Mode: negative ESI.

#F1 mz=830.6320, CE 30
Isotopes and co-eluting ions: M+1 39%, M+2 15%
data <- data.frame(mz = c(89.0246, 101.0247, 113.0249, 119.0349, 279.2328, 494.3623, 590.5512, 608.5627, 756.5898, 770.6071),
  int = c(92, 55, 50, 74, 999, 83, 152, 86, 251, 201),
  ion = c("C3H5O3-", "C4H5O3-", "C5H5O3-", "C4H7O4-", "C18H31O2-", NA, "C38H72NO3-", "C38H74NO4-", NA, NA))
ID: Likely formula C44H85NO9 ([M+CH3COO]-, ion C46H88NO11-). A better scan would help confirm this. (p = 0.79). Elutes at 913 s.

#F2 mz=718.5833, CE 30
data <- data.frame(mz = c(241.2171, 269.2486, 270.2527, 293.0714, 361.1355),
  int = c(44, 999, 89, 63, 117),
  ion = c("C15H29O2-", "C17H33O2-", NA, NA, NA))
ID: Best ion formula, uncertain: C40H80NO9-. Another ion of the same compound would help confirm this. (p = 0.81) The spectrum may be mixed. Elutes at 913 s.

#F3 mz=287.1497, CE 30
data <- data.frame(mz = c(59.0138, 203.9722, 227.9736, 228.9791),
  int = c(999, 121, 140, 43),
  ion = c("C2H3O2-", NA, NA, NA))
ID: Best ion formula, uncertain: C14H23O6-. (p = 0.57) The spectrum may be mixed. Elutes at 913 s.

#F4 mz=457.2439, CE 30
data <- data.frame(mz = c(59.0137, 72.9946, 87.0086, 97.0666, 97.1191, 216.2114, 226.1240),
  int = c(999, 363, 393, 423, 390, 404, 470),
  ion = c("C2H3O2-", NA, "C3H3O3-", "C6H9O-", NA, NA, NA))
ID: Best ion formula, uncertain: C23H37O9-. Another ion of the same compound would help confirm this. (p = 0.69) The spectrum may be mixed. Elutes at 913 s.

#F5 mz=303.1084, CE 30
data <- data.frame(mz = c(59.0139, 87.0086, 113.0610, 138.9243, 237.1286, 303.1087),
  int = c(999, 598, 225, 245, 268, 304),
  ion = c("C2H3O2-", "C3H3O3-", "C6H9O2-", NA, NA, "precursor"))
ID: Best ion formula, uncertain: C13H19O8-. (p = 0.64) The spectrum may be mixed. Elutes at 913 s.

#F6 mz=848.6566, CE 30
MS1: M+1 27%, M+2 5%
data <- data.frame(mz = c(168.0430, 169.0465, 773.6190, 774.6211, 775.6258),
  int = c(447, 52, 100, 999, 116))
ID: Best ion formula, uncertain: C46H92N2O9P-. What was isolated is the M+1 isotope of that ion. Elutes at 914 s.

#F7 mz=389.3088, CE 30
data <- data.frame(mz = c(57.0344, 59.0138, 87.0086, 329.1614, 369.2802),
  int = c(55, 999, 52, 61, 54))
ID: Candidate ion formulas, none certain: C22H45O3S- 0.67. If right, neutral C22H46O3S, [M-H]-. If C22H45O3S-: peaks explained: 87.0086 C3H3O3-, 59.0138 C2H3O2-, 57.0344 C3H5O-. The spectrum may be mixed. Elutes at 914 s.

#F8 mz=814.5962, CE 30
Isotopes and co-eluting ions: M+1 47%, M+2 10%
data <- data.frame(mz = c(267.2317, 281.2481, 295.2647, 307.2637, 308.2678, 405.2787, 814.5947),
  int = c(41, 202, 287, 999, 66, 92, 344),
  ion = c(NA, "C18H33O2-", "C19H35O2-", "C20H35O2-", NA, "C28H37O2-", "precursor"))
ID: Likely formula C45H86NO9P ([M-H]-, ion C45H85NO9P-). Likely class: Glycerophospholipids. (p = 0.79). Elutes at 915 s.

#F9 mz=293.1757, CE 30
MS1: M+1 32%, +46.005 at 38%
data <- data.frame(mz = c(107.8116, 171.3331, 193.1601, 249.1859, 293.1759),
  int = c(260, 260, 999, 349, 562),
  ion = c(NA, NA, "C13H21O-", "C16H25O2- loss of CO2", "precursor"))
ID: Likely formula C17H26O4 ([M-H]-, ion C17H25O4-). A better scan would help confirm this. (p = 0.78). Elutes at 915 s.

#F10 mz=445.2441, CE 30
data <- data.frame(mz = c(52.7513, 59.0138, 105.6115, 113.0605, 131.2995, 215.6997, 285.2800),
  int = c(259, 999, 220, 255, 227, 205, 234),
  ion = c(NA, "C2H3O2-", NA, "C6H9O2-", NA, NA, NA))
ID: Best ion formula, uncertain: C22H37O9-. A better scan would help confirm this. (p = 0.83) The spectrum may be mixed. Elutes at 915 s.

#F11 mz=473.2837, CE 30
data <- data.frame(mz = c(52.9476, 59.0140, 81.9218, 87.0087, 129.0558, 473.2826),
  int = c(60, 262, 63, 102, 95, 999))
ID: No annotation. The spectrum may be mixed. Elutes at 915 s.

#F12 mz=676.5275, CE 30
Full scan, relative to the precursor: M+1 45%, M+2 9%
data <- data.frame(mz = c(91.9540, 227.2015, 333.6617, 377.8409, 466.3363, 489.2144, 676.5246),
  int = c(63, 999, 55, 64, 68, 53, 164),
  ion = c(NA, "C14H27O2-", NA, NA, NA, NA, "precursor"))
ID: Tentatively the lipid PC O-29:0 (C37H76NO7P, [M-H]-). (p = 0.69). Elutes at 915 s.

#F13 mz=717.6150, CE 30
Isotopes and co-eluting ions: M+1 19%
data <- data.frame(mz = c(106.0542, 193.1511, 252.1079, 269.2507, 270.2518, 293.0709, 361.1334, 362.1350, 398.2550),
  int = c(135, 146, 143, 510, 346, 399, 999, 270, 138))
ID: Best ion formula, uncertain: C42H83O8-. What was isolated is the M+2 isotope of that ion. Elutes at 915 s.

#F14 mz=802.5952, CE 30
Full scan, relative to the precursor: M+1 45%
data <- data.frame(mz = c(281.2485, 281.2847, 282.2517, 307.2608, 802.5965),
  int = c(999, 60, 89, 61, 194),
  ion = c("C18H33O2-", "C19H37O-", NA, NA, "precursor"))
ID: Best ion formula, uncertain: C44H85NO9P-. (p = 0.65). Elutes at 915 s.

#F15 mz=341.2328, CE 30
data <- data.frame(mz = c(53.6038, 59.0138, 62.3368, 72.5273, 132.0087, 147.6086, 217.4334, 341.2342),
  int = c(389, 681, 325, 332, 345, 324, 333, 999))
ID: Ion formula C19H33O5-; adduct and structure open. A better scan would help confirm this. Some main peaks are unassigned, so the spectrum may be mixed. The spectrum may be mixed. Elutes at 915 s.

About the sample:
Species: Caenorhabditis elegans
Mass spectrometer: Thermo Orbitrap ID-X Tribrid
Study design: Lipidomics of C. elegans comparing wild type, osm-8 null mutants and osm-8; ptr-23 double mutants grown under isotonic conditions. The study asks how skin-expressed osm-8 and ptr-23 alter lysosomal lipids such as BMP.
Method: negative mode lipidomics, C18
Time: day 1 adult
Material: whole worms (day 1 adults)
Genotype: osm-8(dr170) mutant
Medium: NGM plates with OP50, 51 mM NaCl
Dataset: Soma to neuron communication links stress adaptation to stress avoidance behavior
